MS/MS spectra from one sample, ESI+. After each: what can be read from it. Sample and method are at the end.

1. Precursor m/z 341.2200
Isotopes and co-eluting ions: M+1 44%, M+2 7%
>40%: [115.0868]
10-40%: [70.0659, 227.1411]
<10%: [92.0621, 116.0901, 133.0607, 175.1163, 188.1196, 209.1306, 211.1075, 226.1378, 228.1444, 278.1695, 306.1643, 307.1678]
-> Low-mass fragments fit 115.0868 C5H11N2O+, 70.0659 C4H8N+. No formula scored well. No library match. Elutes at 297 s. CE 30.

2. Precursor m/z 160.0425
>40%: [114.0374 [C5H8NS+ (loss of CH2O2)], 158.0962, 160.0425 [C6H10NO2S+ (precursor)]]
10-40%: [70.0658 [C4H8N+ (loss of C2H2O2S)], 72.0815 [C4H10N+ (loss of C2O2S)], 74.0243 [C2H4NO2+ (loss of C4H6S)], 88.0220 [C3H6NS+ (loss of C3H4O2)], 113.1075, 114.1189, 141.0003, 158.0816]
<10%: [53.0395 [C4H5+], 58.0660 [C3H8N+], 84.0813 [C5H10N+ (loss of CO2S)], 86.0969, 87.0809, 95.0495 [C6H7O+ (loss of H3NOS)], 100.0761 [C5H10NO+ (loss of COS)], 105.0007 [C3H5O2S+ (loss of C3H5N)], 105.0450, 112.0759 [C6H10NO+ (loss of OS)], 112.1122, 113.0711, 114.0826, 114.0915, 115.0318, 115.0406, 115.0865, 116.0166 [C4H6NOS+ (loss of C2H4O)], 116.0440, 116.0707 [C5H10NO2+ (loss of CS)], 120.0808, 132.0806, 143.0728, 158.1174, 158.1538]
-> Best ion formula, uncertain: C6H10NO2S+. Likely class: Carboxylic acids and derivatives. Elutes at 297 s. CE 30.

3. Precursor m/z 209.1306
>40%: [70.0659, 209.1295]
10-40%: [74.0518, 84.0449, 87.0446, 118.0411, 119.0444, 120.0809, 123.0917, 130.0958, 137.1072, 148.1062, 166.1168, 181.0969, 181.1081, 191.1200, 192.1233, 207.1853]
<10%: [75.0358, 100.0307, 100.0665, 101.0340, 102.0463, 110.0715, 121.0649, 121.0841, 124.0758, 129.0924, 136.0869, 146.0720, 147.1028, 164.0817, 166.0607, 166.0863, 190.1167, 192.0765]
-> Neutral losses: H2O to 191.1200. Low-mass fragments fit 87.0446 C4H7O2+, 84.0449 C4H6NO+, 70.0659 C4H8N+. Possible markers: 84.0449 (glutamate or glutamine fragment), 70.0659 (proline immonium). No formula scored well. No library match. The spectrum may be mixed. Elutes at 299 s. CE 30.

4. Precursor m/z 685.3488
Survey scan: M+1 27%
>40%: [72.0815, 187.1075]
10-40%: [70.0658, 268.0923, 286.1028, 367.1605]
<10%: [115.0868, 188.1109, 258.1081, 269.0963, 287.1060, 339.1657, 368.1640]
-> Low-mass fragments fit 115.0868 C5H11N2O+, 72.0815 C4H10N+, 70.0658 C4H8N+. No formula scored well. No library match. Elutes at 299 s. CE 30.

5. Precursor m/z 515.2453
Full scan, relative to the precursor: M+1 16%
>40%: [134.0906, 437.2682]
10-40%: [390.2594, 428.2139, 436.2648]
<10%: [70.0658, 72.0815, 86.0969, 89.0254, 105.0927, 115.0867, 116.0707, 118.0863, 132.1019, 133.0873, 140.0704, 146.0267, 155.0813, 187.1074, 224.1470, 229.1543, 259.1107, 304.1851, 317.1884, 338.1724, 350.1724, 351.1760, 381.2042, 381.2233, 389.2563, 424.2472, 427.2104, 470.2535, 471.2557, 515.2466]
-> Low-mass fragments fit 118.0863 C5H12NO2+, 116.0707 C5H10NO2+, 115.0867 C5H11N2O+, 86.0969 C5H12N+, 70.0658 C4H8N+. No formula scored well. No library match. Elutes at 301 s. CE 30.

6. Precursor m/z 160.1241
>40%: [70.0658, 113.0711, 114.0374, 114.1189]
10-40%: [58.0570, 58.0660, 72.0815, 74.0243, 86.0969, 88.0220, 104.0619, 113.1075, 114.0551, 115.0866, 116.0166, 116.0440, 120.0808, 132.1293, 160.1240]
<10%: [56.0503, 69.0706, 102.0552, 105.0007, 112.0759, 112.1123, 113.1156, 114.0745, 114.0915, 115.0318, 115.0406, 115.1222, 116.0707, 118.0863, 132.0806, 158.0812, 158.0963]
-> Neutral losses: CH2O2 to 114.1189. No formula scored well. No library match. The spectrum may be mixed. Elutes at 302 s. CE 30.

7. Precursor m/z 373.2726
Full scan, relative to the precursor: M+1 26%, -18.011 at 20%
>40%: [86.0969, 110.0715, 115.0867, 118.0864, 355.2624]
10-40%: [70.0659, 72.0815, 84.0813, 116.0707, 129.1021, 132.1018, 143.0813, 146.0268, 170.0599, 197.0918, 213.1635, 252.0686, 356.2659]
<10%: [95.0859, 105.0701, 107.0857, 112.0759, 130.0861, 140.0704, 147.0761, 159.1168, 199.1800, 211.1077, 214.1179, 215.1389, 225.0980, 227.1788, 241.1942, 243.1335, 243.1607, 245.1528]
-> Neutral losses: H2O to 355.2624. Low-mass fragments fit 159.1168 C12H15+, 147.0761 C5H11N2O3+, 143.0813 C6H11N2O2+, 118.0864 C5H12NO2+, 116.0707 C5H10NO2+, 115.0867 C5H11N2O+, 112.0759 C6H10NO+, 110.0715 C5H8N3+, 107.0857 C8H11+, 105.0701 C8H9+, 95.0859 C7H11+, 86.0969 C5H12N+, 84.0813 C5H10N+, 72.0815 C4H10N+, 70.0659 C4H8N+. Possible markers: 110.0715 (histidine immonium), 86.0969 (leucine or isoleucine immonium), 84.0813 (lysine or pipecolate immonium). No formula scored well. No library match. Elutes at 302 s. CE 30.

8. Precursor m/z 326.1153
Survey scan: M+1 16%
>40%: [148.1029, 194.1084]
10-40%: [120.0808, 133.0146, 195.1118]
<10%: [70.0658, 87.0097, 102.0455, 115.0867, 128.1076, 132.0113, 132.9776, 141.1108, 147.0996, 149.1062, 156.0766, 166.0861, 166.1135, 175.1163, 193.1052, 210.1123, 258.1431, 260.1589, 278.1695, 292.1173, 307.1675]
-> Low-mass fragments fit 128.1076 C7H14NO+, 120.0808 C8H10N+. No formula scored well. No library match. Elutes at 303 s. CE 30.

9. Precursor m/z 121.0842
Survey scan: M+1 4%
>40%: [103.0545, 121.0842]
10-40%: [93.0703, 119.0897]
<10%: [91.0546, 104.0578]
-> The ion is C8H10N+. The selected precursor is its M+1 isotope peak. Elutes at 308 s. CE 30.

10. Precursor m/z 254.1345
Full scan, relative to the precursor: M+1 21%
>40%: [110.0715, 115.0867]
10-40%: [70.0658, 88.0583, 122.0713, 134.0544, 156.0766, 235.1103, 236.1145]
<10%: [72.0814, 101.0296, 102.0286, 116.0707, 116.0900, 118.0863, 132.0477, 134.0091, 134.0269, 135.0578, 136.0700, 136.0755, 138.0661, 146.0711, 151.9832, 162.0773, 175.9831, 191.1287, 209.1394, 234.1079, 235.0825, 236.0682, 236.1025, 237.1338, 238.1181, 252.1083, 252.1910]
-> Low-mass fragments fit 115.0867 C5H11N2O+, 70.0658 C4H8N+. Tentative formulas, best first: C8H20N3O6+ (45% of fragment height). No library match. Elutes at 309 s. CE 30.

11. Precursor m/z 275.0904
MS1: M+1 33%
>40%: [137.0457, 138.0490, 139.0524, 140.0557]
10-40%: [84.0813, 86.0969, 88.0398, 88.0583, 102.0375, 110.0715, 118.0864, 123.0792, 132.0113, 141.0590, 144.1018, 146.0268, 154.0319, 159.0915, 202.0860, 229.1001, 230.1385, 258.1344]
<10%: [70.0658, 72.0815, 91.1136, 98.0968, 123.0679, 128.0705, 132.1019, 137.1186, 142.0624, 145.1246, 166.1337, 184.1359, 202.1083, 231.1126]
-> The ion at 138.0490 would be the monomer if this is a proton-bound dimer. Low-mass fragments fit 166.1337 C9H16N3+, 159.0915 C10H11N2+, 118.0864 C5H12NO2+, 110.0715 C5H8N3+, 98.0968 C6H12N+, 88.0398 C3H6NO2+, 86.0969 C5H12N+, 84.0813 C5H10N+, 72.0815 C4H10N+, 70.0658 C4H8N+. Possible markers: 86.0969 (leucine or isoleucine immonium). No formula scored well. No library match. Elutes at 309 s. CE 30.

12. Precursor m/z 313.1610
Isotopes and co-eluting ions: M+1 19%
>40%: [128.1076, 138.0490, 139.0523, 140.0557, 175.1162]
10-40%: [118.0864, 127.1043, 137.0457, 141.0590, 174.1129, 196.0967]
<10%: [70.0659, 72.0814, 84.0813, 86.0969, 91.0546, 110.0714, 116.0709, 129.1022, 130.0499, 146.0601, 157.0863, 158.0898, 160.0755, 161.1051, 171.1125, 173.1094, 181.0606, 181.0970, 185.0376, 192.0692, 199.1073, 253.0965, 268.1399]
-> Low-mass fragments fit 174.1129 C8H16NO3+, 118.0864 C5H12NO2+, 70.0659 C4H8N+. No formula scored well. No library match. Elutes at 311 s. CE 30.

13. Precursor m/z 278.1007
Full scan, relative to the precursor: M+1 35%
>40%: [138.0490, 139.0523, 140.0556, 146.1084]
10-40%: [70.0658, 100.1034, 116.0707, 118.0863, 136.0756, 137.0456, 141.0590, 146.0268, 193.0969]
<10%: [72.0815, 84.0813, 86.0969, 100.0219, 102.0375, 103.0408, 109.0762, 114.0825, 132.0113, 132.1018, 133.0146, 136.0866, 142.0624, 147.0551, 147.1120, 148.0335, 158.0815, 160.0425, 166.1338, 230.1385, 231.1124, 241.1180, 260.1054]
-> Low-mass fragments fit 118.0863 C5H12NO2+, 116.0707 C5H10NO2+, 86.0969 C5H12N+, 84.0813 C5H10N+, 70.0658 C4H8N+. Possible markers: 70.0658 (proline immonium). No formula scored well. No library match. Elutes at 311 s. CE 30.

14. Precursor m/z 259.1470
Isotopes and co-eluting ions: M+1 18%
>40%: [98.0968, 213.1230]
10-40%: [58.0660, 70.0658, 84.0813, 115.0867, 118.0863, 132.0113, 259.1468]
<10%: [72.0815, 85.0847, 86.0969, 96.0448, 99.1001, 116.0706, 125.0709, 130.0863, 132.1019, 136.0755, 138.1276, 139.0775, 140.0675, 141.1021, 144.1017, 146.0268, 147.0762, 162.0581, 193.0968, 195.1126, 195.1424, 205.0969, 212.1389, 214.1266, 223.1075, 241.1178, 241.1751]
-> Low-mass fragments fit 118.0863 C5H12NO2+, 115.0867 C5H11N2O+, 98.0968 C6H12N+, 86.0969 C5H12N+, 84.0813 C5H10N+, 70.0658 C4H8N+, 58.0660 C3H8N+. Possible markers: 84.0813 (lysine or pipecolate immonium), 70.0658 (proline immonium). No formula scored well. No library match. Elutes at 311 s. CE 30.

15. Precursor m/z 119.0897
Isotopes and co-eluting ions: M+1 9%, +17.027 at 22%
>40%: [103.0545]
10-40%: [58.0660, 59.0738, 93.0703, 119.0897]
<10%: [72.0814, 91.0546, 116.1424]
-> Best ion formula, uncertain: C5H12NO2+. The selected precursor is its M+1 isotope peak. Elutes at 312 s. CE 30.

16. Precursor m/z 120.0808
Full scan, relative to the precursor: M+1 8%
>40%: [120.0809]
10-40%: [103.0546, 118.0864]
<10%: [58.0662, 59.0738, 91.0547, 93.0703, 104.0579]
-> The ion is C8H10N+. Elutes at 312 s. CE 30.

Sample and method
Organism: Mus musculus gut microbiota
Instrument: Thermo Q Exactive Orbitrap
Study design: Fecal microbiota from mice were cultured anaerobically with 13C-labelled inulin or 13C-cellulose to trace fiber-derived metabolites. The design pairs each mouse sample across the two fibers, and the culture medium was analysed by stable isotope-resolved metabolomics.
Material: culture medium of fecal microbiota
Method: HILIC positive mode
Dose: 4 g/L
Treatment: 13C-inulin
Time: 24 h
Title: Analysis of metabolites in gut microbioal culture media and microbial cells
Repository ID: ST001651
